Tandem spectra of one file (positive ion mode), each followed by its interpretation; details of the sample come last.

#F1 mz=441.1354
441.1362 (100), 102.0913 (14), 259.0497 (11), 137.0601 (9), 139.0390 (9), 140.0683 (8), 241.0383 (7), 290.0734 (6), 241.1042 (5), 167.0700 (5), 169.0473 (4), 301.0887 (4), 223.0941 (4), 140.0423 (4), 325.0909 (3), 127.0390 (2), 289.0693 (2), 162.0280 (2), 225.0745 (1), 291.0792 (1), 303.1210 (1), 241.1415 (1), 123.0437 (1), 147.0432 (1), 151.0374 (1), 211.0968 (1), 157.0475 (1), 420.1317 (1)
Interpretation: Ion formula probably C18H26NaO11+. This ion alone may not settle the call. RT = 1.6 min

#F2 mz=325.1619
325.1617 (100, C15H26NaO6+ (precursor)), 307.1510 (11, C15H24NaO5+ (H2O lost)), 308.1533 (1), 307.1195 (1), 139.0388 (1, C7H7O3+ (C8H19NaO3 lost)), 239.0588 (1), 267.1191 (1, C12H20NaO5+ (C3H6O lost)), 257.0690 (1)
Interpretation: C15H26NaO6+; most likely C15H26O6 as [M+Na]+. No structure assigned. RT = 1.6 min

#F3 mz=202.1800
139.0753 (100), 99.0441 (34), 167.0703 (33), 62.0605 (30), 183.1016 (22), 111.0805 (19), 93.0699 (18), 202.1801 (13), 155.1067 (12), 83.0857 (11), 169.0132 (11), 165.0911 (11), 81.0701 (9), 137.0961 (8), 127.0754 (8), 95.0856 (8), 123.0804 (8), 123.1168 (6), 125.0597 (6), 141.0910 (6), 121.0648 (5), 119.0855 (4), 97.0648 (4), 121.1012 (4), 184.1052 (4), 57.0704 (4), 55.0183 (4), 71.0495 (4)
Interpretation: Ion formula probably C11H24NO2+. Much of the strong signal is not assigned to this ion. RT = 1.6 min

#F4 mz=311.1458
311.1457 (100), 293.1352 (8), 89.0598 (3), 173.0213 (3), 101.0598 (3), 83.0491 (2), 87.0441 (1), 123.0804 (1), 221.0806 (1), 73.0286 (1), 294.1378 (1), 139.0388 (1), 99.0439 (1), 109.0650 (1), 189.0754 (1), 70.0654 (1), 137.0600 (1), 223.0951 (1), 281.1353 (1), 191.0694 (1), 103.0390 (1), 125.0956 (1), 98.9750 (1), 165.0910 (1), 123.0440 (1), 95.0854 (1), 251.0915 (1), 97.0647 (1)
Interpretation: Mass differences fit H2O to 293.1352, CH2O to 281.1353. Fragments with one fitting formula: 103.0390 C4H7O3+, 95.0854 C7H11+, 89.0598 C4H9O2+, 87.0441 C4H7O2+, 73.0286 C3H5O2+, 70.0654 C4H8N+. No confident formula. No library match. RT = 1.6 min

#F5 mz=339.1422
339.1418 (100, C15H24NaO7+ (precursor)), 239.0891 (10, C10H16NaO5+ (C5H8O2 lost)), 321.1310 (6, C15H22NaO6+ (H2O lost)), 139.0391 (4, C7H7O3+), 185.0809 (1, C9H13O4+ (C6H11NaO3 lost)), 322.1335 (1), 137.0604 (1, C8H9O2+), 123.0428 (1), 240.0925 (1), 153.0549 (1, C8H9O3+ (C7H15NaO4 lost)), 99.0440 (1, C5H7O2+), 87.0443 (1, C4H7O2+), 89.0596 (1, C4H9O2+), 70.0653 (1), 167.0692 (1), 101.0600 (1, C5H9O2+), 127.0390 (1, C6H7O3+), 221.0943 (1), 299.0826 (1), 217.0379 (1), 95.0491 (1, C6H7O+), 195.0642 (1, C10H11O4+ (C5H13NaO3 lost))
Interpretation: Ion formula probably C15H24NaO7+. RT = 1.6 min

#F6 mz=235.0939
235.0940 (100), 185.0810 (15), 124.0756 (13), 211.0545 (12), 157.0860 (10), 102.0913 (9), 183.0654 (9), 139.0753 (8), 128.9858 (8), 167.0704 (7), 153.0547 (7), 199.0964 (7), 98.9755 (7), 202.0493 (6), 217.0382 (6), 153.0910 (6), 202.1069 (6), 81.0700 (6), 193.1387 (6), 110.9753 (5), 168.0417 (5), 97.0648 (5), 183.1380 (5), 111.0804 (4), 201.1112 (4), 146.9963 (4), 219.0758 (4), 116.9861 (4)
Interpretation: Ion formula probably C11H16NaO4+. RT = 1.6 min

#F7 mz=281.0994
265.1412 (100), 225.1098 (72, C10H18NaO4+ (C2O2 lost)), 89.0598 (56, C4H9O2+ (C8H9NaO4 lost)), 259.0481 (54), 241.0387 (44), 99.0440 (39, C5H7O2+ (C7H11NaO4 lost)), 247.1325 (36), 109.0649 (32, C7H9O+ (C5H9NaO5 lost)), 265.1050 (31), 125.0597 (27, C7H9O2+ (C5H9NaO4 lost)), 123.0802 (26), 137.0598 (25, C8H9O2+ (C4H9NaO4 lost)), 205.1222 (25), 133.0859 (24, C6H13O3+ (C6H5NaO3 lost)), 95.0492 (23, C6H7O+ (C6H11NaO5 lost)), 187.1117 (22), 207.1010 (18, C12H15O3+ (H3NaO3 lost)), 266.1431 (18), 189.0915 (17, C12H13O2+ (H5NaO4 lost)), 201.1272 (17), 229.1220 (16), 145.1008 (15, C11H13+ (CH5NaO6 lost)), 95.0853 (14, C7H11+ (C5H7NaO6 lost)), 149.0958 (14, C10H13O+ (C2H5NaO5 lost)), 177.0905 (13, C11H13O2+ (CH5NaO4 lost)), 139.0751 (13, C8H11O2+ (C4H7NaO4 lost)), 165.0906 (13, C10H13O2+ (C2H5NaO4 lost)), 98.9754 (13)
Interpretation: Ion formula probably C12H18NaO6+. This ion alone may not settle the call. RT = 1.6 min

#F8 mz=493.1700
205.0474 (100, C9H10NaO4+), 493.1683 (79, C22H30NaO11+ (precursor)), 266.0764 (14, C11H15NaO6+•), 206.0506 (10), 208.0975 (6), 267.0816 (3), 203.0686 (3)
Interpretation: C22H30NaO11+; most likely C22H30O11 as [M+Na]+. No structure assigned. A better scan would help confirm this. RT = 1.6 min.
Ranked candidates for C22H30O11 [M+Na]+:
  15% COc1cc(C(O)C(CO)Oc2c(OC)cc(C(O)C(O)CO)cc2OC)cc(OC)c1O (in silico)
  85% none of these

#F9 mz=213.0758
155.0704 (100, C8H11O3+ (C2H2O2 lost)), 163.0391 (74, C9H7O3+ (CH6O2 lost)), 140.0468 (69, C7H8O3+•), 107.0492 (45, C7H7O+ (C3H6O4 lost)), 135.0804 (31, C9H11O+ (CH2O4 lost)), 167.0704 (26, C9H11O3+ (CH2O2 lost)), 153.0911 (26), 195.1016 (18), 135.0441 (18, C8H7O2+ (C2H6O3 lost)), 95.0492 (17, C6H7O+ (C4H6O4 lost)), 213.0759 (15, C10H13O5+ (precursor)), 95.0856 (15, C7H11+ (C3H2O5 lost)), 93.0700 (14, C7H9+ (C3H4O5 lost)), 107.0855 (12, C8H11+ (C2H2O5 lost)), 149.0962 (11), 123.0441 (10, C7H7O2+ (C3H6O3 lost)), 195.0652 (10, C10H11O4+ (H2O lost)), 177.0911 (10), 167.1067 (10), 156.0739 (9), 85.0650 (9, C5H9O+ (C5H4O4 lost)), 125.0962 (9), 109.0649 (9, C7H9O+ (C3H4O4 lost)), 129.0546 (9, C6H9O3+ (C4H4O2 lost)), 164.0423 (8), 125.0597 (8, C7H9O2+ (C3H4O3 lost)), 194.1375 (7), 185.0810 (7, C9H13O4+ (CO lost))
Interpretation: [M+H]+ of C10H12O5; best candidate, uncertain: Danielone, COc1cc(C(=O)CO)cc(OC)c1O. RT = 1.6 min.
Ranked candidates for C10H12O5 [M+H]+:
  65% Danielone, COc1cc(C(=O)CO)cc(OC)c1O
  35% none of these

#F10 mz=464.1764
127.0390 (100, C6H7O3+), 103.0390 (79, C4H7O3+), 145.0496 (70, C6H9O4+), 85.0286 (61, C4H5O2+), 163.0602 (25, C6H11O5+), 249.0757 (21, C13H13O5+), 97.0285 (21, C5H5O2+), 207.0654 (20, C11H11O4+), 109.0285 (17, C6H5O2+), 231.0653 (17, C13H11O4+), 99.0441 (15, C5H7O2+), 247.0813 (11, C10H15O7+), 169.0497 (8, C8H9O4+), 187.0602 (8, C8H11O5+), 128.0423 (6), 271.0806 (6, C12H15O7+ (C7H15NO5 lost)), 146.0529 (5), 69.0339 (5, C4H5O+), 203.0701 (4), 447.3471 (4), 267.0863 (3), 177.0548 (3), 250.0788 (3), 104.0424 (3), 205.0706 (3), 81.0337 (3), 205.0480 (3)
Interpretation: Tentatively COc1cc(OC2OC(COC(=O)CC(C)(O)CC(=O)O)C(O)C(O)C2O)ccc1O or a related isomer (C19H26O12, [M+NH4]+). RT = 1.6 min.
Ranked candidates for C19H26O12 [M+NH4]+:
  28% COc1cc(OC2OC(COC(=O)CC(C)(O)CC(=O)O)C(O)C(O)C2O)ccc1O
  72% none of these

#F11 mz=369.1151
145.0860 (100, C7H13O3+), 369.1152 (81, C15H22NaO9+ (precursor)), 127.0756 (13, C7H11O2+), 167.0705 (13, C9H11O3+), 137.0598 (12, C8H9O2+), 71.0494 (9, C4H7O+), 191.0916 (9, C8H15O5+ (C7H7NaO4 lost)), 131.0703 (9, C6H11O3+), 217.0112 (6), 351.1802 (6), 113.0596 (4, C6H9O2+), 185.0811 (4), 173.0811 (3), 351.1404 (3), 97.0285 (3), 127.0391 (3)
Interpretation: C15H22NaO9+; most likely C15H22O9 as [M+Na]+. No structure assigned. A better scan would help confirm this. RT = 1.7 min

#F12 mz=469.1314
469.1317 (100, C19H26NaO12+ (precursor)), 251.1258 (20, C12H20NaO4+), 407.1310 (17, C18H24NaO9+ (CH2O3 lost)), 102.0912 (13), 241.1412 (9, C11H22NaO4+), 209.0803 (7, C11H13O4+), 181.0488 (6, C9H9O4+), 408.1328 (5), 183.0648 (5, C9H11O4+), 168.1741 (5), 283.1516 (4), 177.0547 (3, C10H9O3+), 252.1281 (3), 192.0780 (3, C11H12O3+•), 409.1100 (3, C17H22NaO10+ (C2H4O2 lost)), 123.0442 (2, C7H7O2+), 140.0682 (2), 185.0812 (2, C9H13O4+), 325.0894 (2, C13H18NaO8+ (C6H8O4 lost)), 223.0941 (2, C10H16NaO4+), 168.1381 (2), 269.1365 (2, C12H22NaO5+ (C7H4O7 lost)), 253.1074 (2, C13H17O5+), 167.0705 (2, C9H11O3+), 191.0699 (2, C11H11O3+), 149.0591 (2, C9H9O2+), 137.0599 (2, C8H9O2+), 155.0708 (2, C8H11O3+)
Interpretation: C19H26NaO12+; most likely C19H26O12 as [M+Na]+. No structure assigned. RT = 1.7 min.
Ranked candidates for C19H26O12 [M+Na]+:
  28% COc1cc(OC2OC(COC(=O)CC(C)(O)CC(=O)O)C(O)C(O)C2O)ccc1O
  72% none of these

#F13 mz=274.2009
153.0911 (100), 95.0492 (76, C6H7O+ (C8H21NO3 lost)), 211.1329 (65, C12H19O3+ (C2H9NO lost)), 99.0441 (49, C5H7O2+ (C9H21NO2 lost)), 109.0649 (33, C7H9O+ (C7H19NO3 lost)), 274.2017 (29, C14H28NO4+ (precursor)), 101.0596 (22, C5H9O2+ (C9H19NO2 lost)), 111.0807 (21, C7H11O+ (C7H17NO3 lost)), 139.0391 (20, C7H7O3+ (C7H21NO lost)), 155.0706 (19), 74.0967 (18), 169.1223 (18, C10H17O2+ (C4H11NO2 lost)), 151.1117 (17), 221.1173 (16), 135.0806 (15, C9H11O+ (C5H17NO3 lost)), 95.0854 (15, C7H11+ (C7H17NO4 lost)), 97.0649 (15, C6H9O+ (C8H19NO3 lost)), 193.1221 (15, C12H17O2+ (C2H11NO2 lost)), 239.1291 (14), 123.0806 (14), 179.1066 (13, C11H15O2+ (C3H13NO2 lost)), 149.0601 (13, C9H9O2+ (C5H19NO2 lost)), 195.1015 (13), 141.0913 (13, C8H13O2+ (C6H15NO2 lost)), 239.0926 (12), 125.0602 (12, C7H9O2+ (C7H19NO2 lost)), 151.0757 (11), 154.0944 (11)
Interpretation: Ion formula probably C14H28NO4+. RT = 1.7 min

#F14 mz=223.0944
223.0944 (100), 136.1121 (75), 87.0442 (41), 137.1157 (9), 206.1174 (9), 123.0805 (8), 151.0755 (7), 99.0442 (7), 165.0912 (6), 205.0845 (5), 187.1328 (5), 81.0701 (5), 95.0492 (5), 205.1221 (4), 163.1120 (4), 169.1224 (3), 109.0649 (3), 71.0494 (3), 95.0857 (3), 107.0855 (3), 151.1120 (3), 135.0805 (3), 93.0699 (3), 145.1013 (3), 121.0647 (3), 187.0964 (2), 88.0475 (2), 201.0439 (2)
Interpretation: Composition C10H16NaO4+; not identified further. A better scan would help confirm this. RT = 1.7 min

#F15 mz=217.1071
183.1016 (100), 143.0703 (48, C7H11O3+ (C3H6O2 lost)), 99.0441 (42, C5H7O2+ (C5H10O3 lost)), 165.0911 (26), 217.1070 (22, C10H17O5+ (precursor)), 69.0702 (20, C5H9+ (C5H8O5 lost)), 155.1067 (13, C9H15O2+ (CH2O3 lost)), 199.0965 (13, C10H15O4+ (H2O lost)), 97.0648 (12, C6H9O+ (C4H8O4 lost)), 125.0597 (12, C7H9O2+ (C3H8O3 lost)), 161.0809 (10, C7H13O4+ (C3H4O lost)), 123.0804 (8), 137.0961 (8, C9H13O+ (CH4O4 lost)), 181.0860 (7, C10H13O3+ (2 H2O lost)), 127.0754 (7, C7H11O2+ (C3H6O3 lost)), 72.0811 (7), 79.0544 (6, C6H7+ (C4H10O5 lost)), 153.0910 (6, C9H13O2+ (CH2O2 + H2O lost)), 57.0340 (5, C3H5O+ (C7H12O4 lost)), 111.0806 (5, C7H11O+ (C3H6O4 lost)), 93.0699 (5, C7H9+ (C3H8O5 lost)), 115.0755 (4, C6H11O2+ (C4H6O3 lost)), 144.0736 (4), 135.0805 (4, C9H11O+ (CH6O4 lost)), 141.0909 (4, C8H13O2+ (C2H4O3 lost)), 147.0804 (4), 71.0494 (4), 95.0855 (4)
Interpretation: C10H17O5+; most likely C10H16O5 as [M+H]+. No structure assigned. RT = 1.7 min

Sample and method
Organism: Homo sapiens
Mass spectrometer: Q Exactive
Sample metadata: extract: ethanol-water (9:1); material: arm skin swab; method: C18 reverse phase, positive ESI, Q Exactive; time: day 3
Accession: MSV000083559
